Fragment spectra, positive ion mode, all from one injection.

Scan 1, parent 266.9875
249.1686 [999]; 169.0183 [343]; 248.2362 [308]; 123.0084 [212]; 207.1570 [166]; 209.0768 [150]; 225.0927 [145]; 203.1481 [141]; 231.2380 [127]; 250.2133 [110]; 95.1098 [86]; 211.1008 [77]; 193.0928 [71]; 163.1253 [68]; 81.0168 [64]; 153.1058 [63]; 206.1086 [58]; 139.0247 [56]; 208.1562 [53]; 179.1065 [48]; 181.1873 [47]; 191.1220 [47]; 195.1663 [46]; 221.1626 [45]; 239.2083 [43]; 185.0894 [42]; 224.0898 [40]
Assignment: Reads as inorganic or metal-containing ion. A better scan would help confirm this. RT = 67.3 min

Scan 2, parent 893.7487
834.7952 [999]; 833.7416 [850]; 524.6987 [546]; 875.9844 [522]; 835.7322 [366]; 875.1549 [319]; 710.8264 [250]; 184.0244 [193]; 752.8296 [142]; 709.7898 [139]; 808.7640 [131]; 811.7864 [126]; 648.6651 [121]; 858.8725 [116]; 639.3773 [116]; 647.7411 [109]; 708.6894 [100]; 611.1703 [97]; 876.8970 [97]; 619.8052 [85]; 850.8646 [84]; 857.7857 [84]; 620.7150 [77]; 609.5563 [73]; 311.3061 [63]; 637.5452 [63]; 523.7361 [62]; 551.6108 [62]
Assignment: Best ion formula, uncertain: C53H101N2O8+. Another ion of the same compound would help confirm this. RT = 67.0 min

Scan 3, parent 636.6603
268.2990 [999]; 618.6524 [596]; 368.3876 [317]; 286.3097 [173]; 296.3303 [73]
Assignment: [M+H]+ of C42H85NO2; a weak lead is N-[(2S,3R)-3-hydroxyoctadecan-2-yl]tetracosanamide, CCCCCCCCCCCCCCCCCCCCCCCC(=O)NC(C)C(O)CCCCCCCCCCCCCCC or something close to it. RT = 66.9 min.
Possible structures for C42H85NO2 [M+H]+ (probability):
N-[(2S,3R)-3-hydroxyoctadecan-2-yl]tetracosanamide, CCCCCCCCCCCCCCCCCCCCCCCC(=O)NC(C)C(O)CCCCCCCCCCCCCCC 53%
N-(1-hydroxyoctadecan-2-yl)tetracosanamide, CCCCCCCCCCCCCCCCCCCCCCCC(=O)NC(CO)CCCCCCCCCCCCCCCC 5%
not listed 42%

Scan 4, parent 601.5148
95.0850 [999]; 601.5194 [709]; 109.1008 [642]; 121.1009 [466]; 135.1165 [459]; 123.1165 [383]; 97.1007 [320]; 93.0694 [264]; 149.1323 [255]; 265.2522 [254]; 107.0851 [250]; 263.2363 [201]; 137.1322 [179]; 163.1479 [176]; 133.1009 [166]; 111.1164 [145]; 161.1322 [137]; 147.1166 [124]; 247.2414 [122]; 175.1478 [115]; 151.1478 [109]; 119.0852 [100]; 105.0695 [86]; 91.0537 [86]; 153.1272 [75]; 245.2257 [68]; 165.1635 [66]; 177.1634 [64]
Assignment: C39H69O4+; most likely C39H70O5 as [M+H-H2O]+. No structure assigned. RT = 66.3 min

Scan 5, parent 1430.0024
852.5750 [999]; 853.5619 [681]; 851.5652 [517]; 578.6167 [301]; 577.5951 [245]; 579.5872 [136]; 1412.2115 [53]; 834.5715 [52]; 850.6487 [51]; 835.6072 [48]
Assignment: Best ion formula, uncertain: C79H147O17P2+. Another ion of the same compound would help confirm this. Some main peaks are unassigned, so the spectrum may be mixed. RT = 67.1 min

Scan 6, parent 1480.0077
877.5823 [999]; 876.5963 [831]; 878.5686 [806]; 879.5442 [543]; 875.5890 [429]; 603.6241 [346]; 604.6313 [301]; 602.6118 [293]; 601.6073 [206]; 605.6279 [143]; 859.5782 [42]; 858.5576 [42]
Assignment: Best ion formula, uncertain: C81H148NaO17P2+. What was isolated is the M+2 isotope of that ion. RT = 66.8 min

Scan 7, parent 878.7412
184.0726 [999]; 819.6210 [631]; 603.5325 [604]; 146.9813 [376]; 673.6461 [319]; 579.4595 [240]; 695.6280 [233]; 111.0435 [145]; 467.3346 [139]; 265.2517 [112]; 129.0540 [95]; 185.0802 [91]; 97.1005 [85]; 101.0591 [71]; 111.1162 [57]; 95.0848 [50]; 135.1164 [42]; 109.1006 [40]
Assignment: Fragments with one fitting formula: 129.0540 C6H9O3+, 111.1162 C8H15+, 111.0435 C6H7O2+, 101.0591 C5H9O2+, 97.1005 C7H13+. RT = 67.1 min

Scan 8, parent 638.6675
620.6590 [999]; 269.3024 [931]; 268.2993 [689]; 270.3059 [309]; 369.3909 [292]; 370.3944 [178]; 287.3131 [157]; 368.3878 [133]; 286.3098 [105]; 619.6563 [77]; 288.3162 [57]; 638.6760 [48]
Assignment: Best ion formula, uncertain: C42H86NO2+. What was isolated is the M+2 isotope of that ion. RT = 67.1 min

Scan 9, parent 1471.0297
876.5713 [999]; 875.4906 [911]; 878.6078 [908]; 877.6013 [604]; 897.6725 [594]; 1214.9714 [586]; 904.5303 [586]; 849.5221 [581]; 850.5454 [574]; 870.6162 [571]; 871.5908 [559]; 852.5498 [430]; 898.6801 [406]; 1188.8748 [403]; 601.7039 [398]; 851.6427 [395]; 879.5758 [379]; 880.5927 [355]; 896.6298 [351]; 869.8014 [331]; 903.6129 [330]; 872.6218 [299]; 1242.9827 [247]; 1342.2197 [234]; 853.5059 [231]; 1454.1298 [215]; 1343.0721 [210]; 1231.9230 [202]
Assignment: Best ion formula, uncertain: C81H150NO17P2+. Some main peaks are unassigned, so the spectrum may be mixed. RT = 66.5 min

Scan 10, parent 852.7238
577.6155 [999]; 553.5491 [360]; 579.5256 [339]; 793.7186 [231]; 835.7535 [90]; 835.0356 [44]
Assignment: Best ion formula, uncertain: C51H98NO8+. A better scan would help confirm this. RT = 67.0 min

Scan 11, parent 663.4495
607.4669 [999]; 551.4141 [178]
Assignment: Composition C42H64O4P+; not identified further. A better scan would help confirm this. RT = 66.7 min

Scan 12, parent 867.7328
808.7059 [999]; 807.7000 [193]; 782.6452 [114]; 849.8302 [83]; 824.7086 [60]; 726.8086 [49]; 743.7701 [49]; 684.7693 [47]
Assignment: Composition C51H99N2O8+; not identified further. Another ion of the same compound would help confirm this. RT = 67.0 min

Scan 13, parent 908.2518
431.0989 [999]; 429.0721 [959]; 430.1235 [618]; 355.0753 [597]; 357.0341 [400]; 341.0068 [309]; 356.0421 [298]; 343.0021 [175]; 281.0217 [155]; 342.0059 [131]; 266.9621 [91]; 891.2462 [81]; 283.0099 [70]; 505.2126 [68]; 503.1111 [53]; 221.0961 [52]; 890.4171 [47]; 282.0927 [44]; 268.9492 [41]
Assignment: Reads as siloxane background ion. A better scan would help confirm this. RT = 66.5 min

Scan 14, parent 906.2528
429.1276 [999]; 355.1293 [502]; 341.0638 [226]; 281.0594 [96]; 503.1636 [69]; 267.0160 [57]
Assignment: Reads as siloxane background ion. A better scan would help confirm this. RT = 66.4 min

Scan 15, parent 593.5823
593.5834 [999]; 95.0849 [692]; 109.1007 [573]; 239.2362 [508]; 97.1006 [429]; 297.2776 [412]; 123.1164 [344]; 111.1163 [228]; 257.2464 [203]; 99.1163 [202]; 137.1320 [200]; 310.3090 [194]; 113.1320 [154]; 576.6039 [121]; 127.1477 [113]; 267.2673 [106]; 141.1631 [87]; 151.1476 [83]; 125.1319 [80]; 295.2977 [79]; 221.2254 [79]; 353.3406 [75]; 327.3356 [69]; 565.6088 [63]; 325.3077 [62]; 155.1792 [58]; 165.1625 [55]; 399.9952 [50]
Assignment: Best ion formula, uncertain: C39H77O3+. A better scan would help confirm this. RT = 66.9 min

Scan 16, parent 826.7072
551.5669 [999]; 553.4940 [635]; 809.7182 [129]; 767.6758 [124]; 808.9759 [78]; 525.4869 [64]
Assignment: Composition C49H96NO8+; not identified further. A better scan would help confirm this. RT = 67.0 min

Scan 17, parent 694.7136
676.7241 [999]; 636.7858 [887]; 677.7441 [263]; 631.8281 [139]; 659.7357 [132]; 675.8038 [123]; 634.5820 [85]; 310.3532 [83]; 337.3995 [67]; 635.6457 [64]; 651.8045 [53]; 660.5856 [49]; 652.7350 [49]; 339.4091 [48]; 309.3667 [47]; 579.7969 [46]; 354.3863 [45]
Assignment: Reads as inorganic or metal-containing ion. RT = 67.1 min

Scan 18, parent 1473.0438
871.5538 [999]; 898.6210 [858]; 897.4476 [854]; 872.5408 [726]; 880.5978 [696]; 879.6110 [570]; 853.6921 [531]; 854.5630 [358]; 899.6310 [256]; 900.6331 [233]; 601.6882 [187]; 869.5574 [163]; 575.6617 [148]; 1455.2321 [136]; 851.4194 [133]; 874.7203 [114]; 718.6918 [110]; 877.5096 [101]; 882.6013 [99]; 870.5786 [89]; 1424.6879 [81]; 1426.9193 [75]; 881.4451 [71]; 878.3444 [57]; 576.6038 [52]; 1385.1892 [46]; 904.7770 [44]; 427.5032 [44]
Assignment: Best ion formula, uncertain: C81H152NO17P2+. A better scan would help confirm this. Some main peaks are unassigned, so the spectrum may be mixed. RT = 67.0 min

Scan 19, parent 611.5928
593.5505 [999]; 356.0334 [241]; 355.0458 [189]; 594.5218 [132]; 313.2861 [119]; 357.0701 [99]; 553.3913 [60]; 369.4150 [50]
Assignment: Composition C39H79O4+; not identified further. A better scan would help confirm this. RT = 66.9 min

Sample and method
Organism or sample type: Homo sapiens
Instrument: LTQ Orbitrap Velos
Time: 0 hours
Material: Calu-3 2B4 cells
Method: lipidomics, positive mode
Treatment: MERS-CoV delta35 mutant infection
Data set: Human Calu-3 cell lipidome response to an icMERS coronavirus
